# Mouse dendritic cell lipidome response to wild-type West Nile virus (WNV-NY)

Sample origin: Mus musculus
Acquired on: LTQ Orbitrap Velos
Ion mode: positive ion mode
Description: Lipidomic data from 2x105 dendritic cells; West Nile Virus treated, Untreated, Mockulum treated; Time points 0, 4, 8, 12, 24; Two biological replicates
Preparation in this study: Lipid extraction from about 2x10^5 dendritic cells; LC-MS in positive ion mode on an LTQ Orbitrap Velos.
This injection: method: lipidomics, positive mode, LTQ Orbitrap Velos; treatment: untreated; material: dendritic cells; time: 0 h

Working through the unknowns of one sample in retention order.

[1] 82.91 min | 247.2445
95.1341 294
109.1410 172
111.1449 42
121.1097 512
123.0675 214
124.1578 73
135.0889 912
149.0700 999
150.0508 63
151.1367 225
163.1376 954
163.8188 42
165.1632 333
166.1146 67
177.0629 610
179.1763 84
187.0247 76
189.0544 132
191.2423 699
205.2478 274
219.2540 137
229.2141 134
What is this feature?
The ion is C18H31+. A better scan would help confirm this. Some main peaks are unassigned, so the spectrum may be mixed.

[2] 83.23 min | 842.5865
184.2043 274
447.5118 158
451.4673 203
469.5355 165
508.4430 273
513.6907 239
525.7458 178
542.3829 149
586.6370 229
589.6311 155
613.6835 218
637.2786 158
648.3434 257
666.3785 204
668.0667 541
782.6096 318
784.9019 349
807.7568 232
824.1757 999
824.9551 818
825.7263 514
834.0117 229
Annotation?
Ion formula probably C50H76N5O6+. This ion alone may not settle the call. Some main peaks are unassigned, so the spectrum may be mixed.

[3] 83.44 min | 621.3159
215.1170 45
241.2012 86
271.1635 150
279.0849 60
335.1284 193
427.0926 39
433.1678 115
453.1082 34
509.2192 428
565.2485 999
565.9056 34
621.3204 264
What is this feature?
The ion is C33H51O7P2+. A better scan would help confirm this.

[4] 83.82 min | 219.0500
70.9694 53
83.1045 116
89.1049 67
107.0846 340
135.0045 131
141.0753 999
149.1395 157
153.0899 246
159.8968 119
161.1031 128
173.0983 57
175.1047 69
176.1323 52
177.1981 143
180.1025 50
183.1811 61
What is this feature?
Ion formula probably C12H11O2S+. A better scan would help confirm this. Some main peaks are unassigned, so the spectrum may be mixed.

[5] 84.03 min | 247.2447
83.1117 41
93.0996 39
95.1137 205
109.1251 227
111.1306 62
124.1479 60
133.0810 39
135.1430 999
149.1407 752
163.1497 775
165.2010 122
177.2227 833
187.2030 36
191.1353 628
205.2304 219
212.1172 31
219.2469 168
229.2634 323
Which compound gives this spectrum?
The ion is C18H31+. A better scan would help confirm this. Some main peaks are unassigned, so the spectrum may be mixed.

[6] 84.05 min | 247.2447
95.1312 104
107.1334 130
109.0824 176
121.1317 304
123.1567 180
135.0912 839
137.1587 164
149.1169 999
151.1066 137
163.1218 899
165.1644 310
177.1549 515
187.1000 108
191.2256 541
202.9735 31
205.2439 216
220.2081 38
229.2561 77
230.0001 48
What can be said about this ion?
The ion is C18H31+. A better scan would help confirm this. Some main peaks are unassigned, so the spectrum may be mixed.

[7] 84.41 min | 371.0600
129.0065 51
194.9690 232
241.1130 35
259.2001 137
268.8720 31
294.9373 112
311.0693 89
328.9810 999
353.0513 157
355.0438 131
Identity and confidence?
Reads as inorganic or metal-containing ion. A better scan would help confirm this.

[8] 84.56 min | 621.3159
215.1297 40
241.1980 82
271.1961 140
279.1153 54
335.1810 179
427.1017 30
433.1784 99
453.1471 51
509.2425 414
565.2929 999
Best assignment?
The ion is C33H51O7P2+. A better scan would help confirm this. Some main peaks are unassigned, so the spectrum may be mixed.

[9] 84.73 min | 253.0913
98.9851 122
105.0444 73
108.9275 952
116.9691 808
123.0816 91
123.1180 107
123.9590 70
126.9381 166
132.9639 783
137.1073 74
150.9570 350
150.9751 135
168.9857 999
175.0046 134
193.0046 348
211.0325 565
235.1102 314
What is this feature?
Fragments with one fitting formula: 123.1180 C9H15+, 123.0816 C8H11O+.

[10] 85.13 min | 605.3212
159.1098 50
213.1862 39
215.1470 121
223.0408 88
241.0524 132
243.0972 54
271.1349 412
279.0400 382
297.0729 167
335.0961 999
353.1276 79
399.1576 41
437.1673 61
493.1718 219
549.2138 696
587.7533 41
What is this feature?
The ion is C33H51O6P2+. A better scan would help confirm this.

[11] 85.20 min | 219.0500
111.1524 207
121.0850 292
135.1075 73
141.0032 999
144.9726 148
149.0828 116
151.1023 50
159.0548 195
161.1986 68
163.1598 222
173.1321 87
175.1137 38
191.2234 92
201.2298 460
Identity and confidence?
Ion formula probably C12H11O2S+. A better scan would help confirm this. Some main peaks are unassigned, so the spectrum may be mixed.

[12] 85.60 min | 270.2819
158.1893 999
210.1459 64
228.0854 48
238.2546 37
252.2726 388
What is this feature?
Ion formula probably C17H36NO+.

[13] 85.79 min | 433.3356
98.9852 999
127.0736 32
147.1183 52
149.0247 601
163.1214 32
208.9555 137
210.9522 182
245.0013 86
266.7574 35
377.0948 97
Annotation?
Ion formula probably C27H45O4+. Some main peaks are unassigned, so the spectrum may be mixed.

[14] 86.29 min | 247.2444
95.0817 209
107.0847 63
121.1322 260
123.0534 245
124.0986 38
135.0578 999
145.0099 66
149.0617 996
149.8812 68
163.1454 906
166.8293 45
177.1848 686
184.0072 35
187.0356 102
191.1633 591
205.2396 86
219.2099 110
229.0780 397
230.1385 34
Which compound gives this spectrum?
The ion is C18H31+. A better scan would help confirm this. Some main peaks are unassigned, so the spectrum may be mixed.

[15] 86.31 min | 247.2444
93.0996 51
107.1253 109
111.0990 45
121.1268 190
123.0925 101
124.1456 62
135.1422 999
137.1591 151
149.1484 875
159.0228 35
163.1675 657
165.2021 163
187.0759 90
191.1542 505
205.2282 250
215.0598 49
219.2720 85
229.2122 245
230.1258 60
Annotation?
The ion is C18H31+. A better scan would help confirm this. Some main peaks are unassigned, so the spectrum may be mixed.

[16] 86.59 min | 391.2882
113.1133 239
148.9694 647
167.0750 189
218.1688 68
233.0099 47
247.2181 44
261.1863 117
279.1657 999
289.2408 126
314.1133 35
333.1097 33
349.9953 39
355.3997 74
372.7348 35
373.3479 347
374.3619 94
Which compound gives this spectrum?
Ion formula probably C24H39O4+. Some main peaks are unassigned, so the spectrum may be mixed.

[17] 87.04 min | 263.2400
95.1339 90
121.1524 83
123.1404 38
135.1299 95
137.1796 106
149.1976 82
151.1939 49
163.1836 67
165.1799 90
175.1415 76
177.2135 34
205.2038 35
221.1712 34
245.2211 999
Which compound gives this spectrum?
The ion is C18H31O+. A better scan would help confirm this. Some main peaks are unassigned, so the spectrum may be mixed.

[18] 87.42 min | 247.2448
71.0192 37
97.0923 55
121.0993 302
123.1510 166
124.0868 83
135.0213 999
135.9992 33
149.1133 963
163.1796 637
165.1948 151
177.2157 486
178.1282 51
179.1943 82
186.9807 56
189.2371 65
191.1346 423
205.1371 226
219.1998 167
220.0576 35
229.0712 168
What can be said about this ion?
The ion is C18H31+. A better scan would help confirm this. Some main peaks are unassigned, so the spectrum may be mixed.

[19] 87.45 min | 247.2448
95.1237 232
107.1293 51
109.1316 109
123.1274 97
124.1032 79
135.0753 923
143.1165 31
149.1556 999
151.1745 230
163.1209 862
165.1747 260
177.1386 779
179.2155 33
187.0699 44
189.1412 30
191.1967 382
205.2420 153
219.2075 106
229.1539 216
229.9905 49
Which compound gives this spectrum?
The ion is C18H31+. A better scan would help confirm this. Some main peaks are unassigned, so the spectrum may be mixed.

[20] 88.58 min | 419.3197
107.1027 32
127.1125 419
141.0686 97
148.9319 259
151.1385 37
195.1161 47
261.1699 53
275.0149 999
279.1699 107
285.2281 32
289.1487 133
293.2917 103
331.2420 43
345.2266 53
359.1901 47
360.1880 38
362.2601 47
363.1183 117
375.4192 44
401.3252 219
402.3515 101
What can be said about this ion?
Ion formula probably C26H43O4+. A better scan would help confirm this. Some main peaks are unassigned, so the spectrum may be mixed.

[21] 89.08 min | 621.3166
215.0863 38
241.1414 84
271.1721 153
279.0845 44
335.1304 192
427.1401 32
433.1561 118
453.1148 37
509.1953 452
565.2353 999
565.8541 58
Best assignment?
The ion is C33H51O7P2+. A better scan would help confirm this. Some main peaks are unassigned, so the spectrum may be mixed.

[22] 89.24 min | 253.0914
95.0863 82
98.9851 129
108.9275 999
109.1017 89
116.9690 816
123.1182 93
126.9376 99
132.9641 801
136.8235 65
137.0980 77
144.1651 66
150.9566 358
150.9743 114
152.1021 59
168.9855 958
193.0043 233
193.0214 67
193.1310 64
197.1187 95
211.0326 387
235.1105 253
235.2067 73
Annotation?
Fragments with one fitting formula: 137.0980 C9H13O+, 123.1182 C9H15+, 109.1017 C8H13+, 95.0863 C7H11+.
